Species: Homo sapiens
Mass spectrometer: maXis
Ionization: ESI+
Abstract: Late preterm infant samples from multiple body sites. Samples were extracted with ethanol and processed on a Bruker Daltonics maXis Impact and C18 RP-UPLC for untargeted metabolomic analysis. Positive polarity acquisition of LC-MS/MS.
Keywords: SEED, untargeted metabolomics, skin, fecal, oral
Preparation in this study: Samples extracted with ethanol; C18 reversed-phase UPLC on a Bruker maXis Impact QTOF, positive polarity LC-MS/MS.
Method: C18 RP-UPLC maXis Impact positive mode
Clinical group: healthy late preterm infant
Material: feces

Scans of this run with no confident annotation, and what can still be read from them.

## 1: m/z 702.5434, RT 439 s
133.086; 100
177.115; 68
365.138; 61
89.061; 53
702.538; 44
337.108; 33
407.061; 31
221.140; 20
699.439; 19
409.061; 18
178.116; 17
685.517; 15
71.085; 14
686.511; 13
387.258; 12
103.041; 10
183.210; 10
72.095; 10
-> Best ion formula, uncertain: C35H76NO12+.
Fragment ions: 71.085 C5H11+; 89.061 C4H9O2+; 103.041 C4H7O3+; 133.086 C6H13O3+; 183.210 C13H27+; 221.140 C10H21O5+; 685.517 C35H73O12+ (NH3 lost); 686.511 C34H72NO12+ (CH4 lost); 702.538 C35H76NO12+ (precursor)

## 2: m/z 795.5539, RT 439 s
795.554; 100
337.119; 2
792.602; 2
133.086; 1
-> Best ion formula, uncertain: C39H80NaO14+. This ion alone may not settle the call.

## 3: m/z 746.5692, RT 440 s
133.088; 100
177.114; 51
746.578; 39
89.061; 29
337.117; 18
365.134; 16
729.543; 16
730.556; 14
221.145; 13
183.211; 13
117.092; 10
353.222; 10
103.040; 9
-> C37H80NO13+; most likely C37H76O13 as [M+NH4]+. No structure assigned.
Chance of each structure for C37H76O13 [M+NH4]+: 0.33 CCCCCCCCCCCCCOCCOCCOCCOCCOCCOCCOCCOCCOCCOCCOCCOCCO; 0.06 CC(C)CCCCCCCCCCOCCOCCOCCOCCOCCOCCOCCOCCOCCOCCOCCOCCO; 0.61 none of these
Fragment ions: 89.061 C4H9O2+; 103.040 C4H7O3+; 117.092 C6H13O2+; 133.088 C6H13O3+; 177.114 C8H17O4+; 183.211 C13H27+; 729.543 C37H77O13+ (NH3 lost)

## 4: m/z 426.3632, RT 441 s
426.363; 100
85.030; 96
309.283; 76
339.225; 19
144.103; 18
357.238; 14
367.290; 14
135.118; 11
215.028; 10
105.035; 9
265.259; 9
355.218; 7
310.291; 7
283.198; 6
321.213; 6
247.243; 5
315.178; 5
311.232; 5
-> Composition C25H48NO4+; not identified further. This scan alone may not settle the call.
Fragment ions: 85.030 C4H5O2+; 105.035 C7H5O+; 135.118 C10H15+; 144.103 C7H14NO2+; 247.243 C18H31+; 309.283 C20H37O2+; 426.363 C25H48NO4+ (precursor)

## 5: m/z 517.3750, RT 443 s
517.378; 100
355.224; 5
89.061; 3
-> Composition C26H54NaO8+; not identified further. This ion alone may not settle the call.

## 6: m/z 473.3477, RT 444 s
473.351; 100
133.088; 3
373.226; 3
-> C24H50NaO7+; most likely C24H50O7 as [M+Na]+. No structure assigned. This scan alone may not settle the call.
Chance of each structure for C24H50O7 [M+Na]+: 0.33 Hexaethylene glycol monododecyl ether, CCCCCCCCCCCCOCCOCCOCCOCCOCCOCCO; 0.67 none of these

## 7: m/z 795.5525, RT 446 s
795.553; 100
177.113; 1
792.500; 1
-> C39H80NaO14+; most likely C39H80O14 as [M+Na]+. No structure assigned. This ion alone may not settle the call.
Fragment ions: 177.113 C8H17O4+; 795.553 C39H80NaO14+ (precursor)

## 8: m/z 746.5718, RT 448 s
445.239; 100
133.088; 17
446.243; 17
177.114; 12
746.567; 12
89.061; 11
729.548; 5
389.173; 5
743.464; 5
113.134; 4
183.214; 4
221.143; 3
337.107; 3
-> Best ion formula, uncertain: C37H80NO13+. Some main peaks are unassigned, so the spectrum may be mixed.

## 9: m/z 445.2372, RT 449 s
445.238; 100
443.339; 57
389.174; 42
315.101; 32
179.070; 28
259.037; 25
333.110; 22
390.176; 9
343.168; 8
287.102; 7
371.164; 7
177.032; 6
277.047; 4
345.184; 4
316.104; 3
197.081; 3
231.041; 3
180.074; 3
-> Best ion formula, uncertain: C20H39NaO7P+. This scan alone may not settle the call.
Fragment ions: 259.037 C8H13NaO6P+; 277.047 C8H15NaO7P+; 287.102 C11H21NaO5P+; 315.101 C12H21NaO6P+; 333.110 C12H23NaO7P+; 371.164 C16H29NaO6P+ (C4H10O lost); 389.174 C16H31NaO7P+ (C4H8 lost); 445.238 C20H39NaO7P+ (precursor)

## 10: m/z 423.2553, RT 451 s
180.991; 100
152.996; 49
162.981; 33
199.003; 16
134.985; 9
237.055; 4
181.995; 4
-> [M+H]+ of C20H39O7P; best candidate, uncertain: dibutyl 2-dibutoxyphosphorylbutanedioate, CCCCOC(=O)CC(C(=O)OCCCC)P(=O)(OCCCC)OCCCC. This scan alone may not settle the call.
Chance of each structure for C20H39O7P [M+H]+: 0.58 dibutyl 2-dibutoxyphosphorylbutanedioate, CCCCOC(=O)CC(C(=O)OCCCC)P(=O)(OCCCC)OCCCC; 0.42 none of these
Fragment ions: 134.985 C3H4O4P+; 152.996 C3H6O5P+; 162.981 C4H4O5P+; 180.991 C4H6O6P+; 237.055 C8H14O6P+

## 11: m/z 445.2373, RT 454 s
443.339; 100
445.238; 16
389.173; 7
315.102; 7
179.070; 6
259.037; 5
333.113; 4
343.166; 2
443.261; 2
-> Best ion formula, uncertain: C20H39NaO7P+. This scan alone may not settle the call. Some main peaks are unassigned, so the spectrum may be mixed.

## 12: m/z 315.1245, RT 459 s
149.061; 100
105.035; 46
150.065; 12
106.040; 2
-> Likely Diethylene glycol dibenzoate, O=C(OCCOCCOC(=O)c1ccccc1)c1ccccc1 or a close isomer (C18H18O5, [M+H]+).
Chance of each structure for C18H18O5 [M+H]+: 0.42 Diethylene glycol dibenzoate, O=C(OCCOCCOC(=O)c1ccccc1)c1ccccc1; 0.58 none of these
Fragment ions: 105.035 C7H5O+; 149.061 C9H9O2+

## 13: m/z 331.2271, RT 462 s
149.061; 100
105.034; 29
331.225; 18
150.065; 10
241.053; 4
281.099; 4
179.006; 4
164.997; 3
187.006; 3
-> A weak lead: FA 18:3;O methyl ester, C19H32O3, [M+Na]+. This ion alone may not settle the call.
Fragment ions: 105.034 C7H5O+; 149.061 C9H9O2+; 331.225 C19H32NaO3+ (precursor)

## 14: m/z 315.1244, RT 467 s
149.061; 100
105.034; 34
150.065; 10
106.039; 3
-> Likely Diethylene glycol dibenzoate, O=C(OCCOCCOC(=O)c1ccccc1)c1ccccc1 or a close isomer (C18H18O5, [M+H]+).
Chance of each structure for C18H18O5 [M+H]+: 0.42 Diethylene glycol dibenzoate, O=C(OCCOCCOC(=O)c1ccccc1)c1ccccc1; 0.58 none of these
Fragment ions: 105.034 C7H5O+; 149.061 C9H9O2+

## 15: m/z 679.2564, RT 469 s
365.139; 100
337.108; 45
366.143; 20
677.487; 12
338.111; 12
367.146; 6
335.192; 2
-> Formula candidates: C40H39O10+ 0.20. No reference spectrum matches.
